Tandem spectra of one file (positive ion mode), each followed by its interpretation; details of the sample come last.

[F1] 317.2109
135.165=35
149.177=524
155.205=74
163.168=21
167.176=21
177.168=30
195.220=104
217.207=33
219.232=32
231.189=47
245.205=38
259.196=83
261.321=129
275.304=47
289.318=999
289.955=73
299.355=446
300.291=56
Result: The ion is C20H29O3+. A better scan would help confirm this. Some main peaks are unassigned, so the spectrum may be mixed. RT = 11.7 min

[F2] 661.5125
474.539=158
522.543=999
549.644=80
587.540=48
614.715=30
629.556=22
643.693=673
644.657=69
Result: Likely inorganic or metal-containing ion. RT = 11.9 min

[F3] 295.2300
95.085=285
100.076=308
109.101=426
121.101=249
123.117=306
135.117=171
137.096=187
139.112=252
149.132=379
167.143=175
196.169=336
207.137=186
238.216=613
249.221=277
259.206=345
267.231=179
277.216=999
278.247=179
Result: By mass alone: 95.085 C7H11+. Formula: undetermined. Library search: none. RT = 11.9 min

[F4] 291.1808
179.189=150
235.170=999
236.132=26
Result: Ranked ion formulas (unconfirmed): C15H23N4O2+ (46% of fragment height). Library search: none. RT = 12.0 min

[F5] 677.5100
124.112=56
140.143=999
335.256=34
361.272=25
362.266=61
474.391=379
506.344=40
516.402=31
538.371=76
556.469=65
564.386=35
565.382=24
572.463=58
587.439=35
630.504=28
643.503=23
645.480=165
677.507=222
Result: Ion formula probably C37H74O8P+. A better scan would help confirm this. Some main peaks are unassigned, so the spectrum may be mixed. RT = 12.1 min

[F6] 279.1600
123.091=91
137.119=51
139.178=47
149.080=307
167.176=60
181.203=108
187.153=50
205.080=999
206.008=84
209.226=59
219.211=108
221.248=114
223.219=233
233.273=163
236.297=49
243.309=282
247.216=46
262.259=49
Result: Ion formula probably C16H23O4+. A better scan would help confirm this. Some main peaks are unassigned, so the spectrum may be mixed. RT = 12.1 min

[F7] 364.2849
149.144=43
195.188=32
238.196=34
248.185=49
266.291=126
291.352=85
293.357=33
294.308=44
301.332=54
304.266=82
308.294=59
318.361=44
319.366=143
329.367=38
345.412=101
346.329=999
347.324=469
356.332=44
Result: Ion formula probably C22H38NO3+. A better scan would help confirm this. Some main peaks are unassigned, so the spectrum may be mixed. RT = 12.1 min

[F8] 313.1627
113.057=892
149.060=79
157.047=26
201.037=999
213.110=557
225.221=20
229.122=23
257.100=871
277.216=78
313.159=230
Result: Likely formula C14H26O6 ([M+Na]+, ion C14H26NaO6+). RT = 12.2 min.
Chance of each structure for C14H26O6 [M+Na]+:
0.14 CC(C)(C)OC(=O)OCCCCOC(=O)OC(C)(C)C (in silico)
0.86 not listed
Peak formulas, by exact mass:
313.159 = C14H26NaO6+ (precursor)
257.100 = C10H18NaO6+ (C4H8 lost)
213.110 = C9H18NaO4+ (C5H8O2 lost)
201.037 = C6H10NaO6+ (C8H16 lost)
149.060 = C9H9O2+ (C5H17NaO4 lost)
113.057 = C4H10NaO2+

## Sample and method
Organism or sample type: Homo sapiens
Mass spectrometer: LTQ Orbitrap Velos
Study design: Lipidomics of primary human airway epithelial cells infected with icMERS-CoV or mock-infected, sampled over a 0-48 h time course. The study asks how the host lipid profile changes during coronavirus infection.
Sample metadata: time: 12 h; method: lipidomics LC-MS/MS positive mode, HSS T3 column, LTQ Orbitrap Velos; material: primary human airway epithelial cells; treatment: mock infection
Project: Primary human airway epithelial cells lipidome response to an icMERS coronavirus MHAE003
